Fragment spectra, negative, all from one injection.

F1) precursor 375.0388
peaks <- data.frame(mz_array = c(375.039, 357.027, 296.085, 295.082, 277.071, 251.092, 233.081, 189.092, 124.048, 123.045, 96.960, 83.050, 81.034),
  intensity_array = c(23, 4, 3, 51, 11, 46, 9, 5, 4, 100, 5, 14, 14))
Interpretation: Tentative composition C14H15O10S-. Energy setting: 27.5.
Assigned peaks: 81.034 = C5H5O-; 83.050 = C5H7O-; 96.960 = HO4S-; 123.045 = C7H7O2-; 189.092 = C12H13O2-; 233.081 = C13H13O4-; 251.092 = C13H15O5-; 277.071 = C14H13O6- (loss of H2O4S); 295.082 = C14H15O7- (loss of SO3); 375.039 = C14H15O10S- precursor

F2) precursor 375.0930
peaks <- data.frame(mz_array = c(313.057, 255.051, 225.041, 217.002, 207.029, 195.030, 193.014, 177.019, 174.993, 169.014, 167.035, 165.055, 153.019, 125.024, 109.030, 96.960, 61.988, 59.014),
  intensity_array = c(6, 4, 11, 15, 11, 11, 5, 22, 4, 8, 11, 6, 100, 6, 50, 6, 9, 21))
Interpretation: C15H19O11-; most likely C13H16O9 as [M+CH3COO]-. No structure assigned. Energy setting: 27.5.
Assigned peaks: 59.014 = C2H3O2-; 109.030 = C6H5O2-; 125.024 = C6H5O3-; 153.019 = C7H5O4-; 165.055 = C9H9O3-; 167.035 = C8H7O4-; 169.014 = C7H5O5-; 177.019 = C9H5O4-; 193.014 = C9H5O5-; 195.030 = C9H7O5-; 207.029 = C10H7O5-; 225.041 = C10H9O6-; 255.051 = C11H11O7-; 313.057 = C13H13O9- (loss of C2H6O2)

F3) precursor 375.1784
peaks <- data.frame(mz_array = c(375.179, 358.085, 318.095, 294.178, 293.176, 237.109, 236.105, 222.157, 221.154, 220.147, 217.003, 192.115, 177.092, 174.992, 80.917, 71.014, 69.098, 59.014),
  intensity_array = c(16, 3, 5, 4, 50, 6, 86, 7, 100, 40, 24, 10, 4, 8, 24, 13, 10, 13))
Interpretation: Low-mass fragments fit 71.014 C3H3O2-, 59.014 C2H3O2-. Energy setting: 27.5.

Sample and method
Source given for the study: Ardisia japonica
MS platform: Q Exactive
Project: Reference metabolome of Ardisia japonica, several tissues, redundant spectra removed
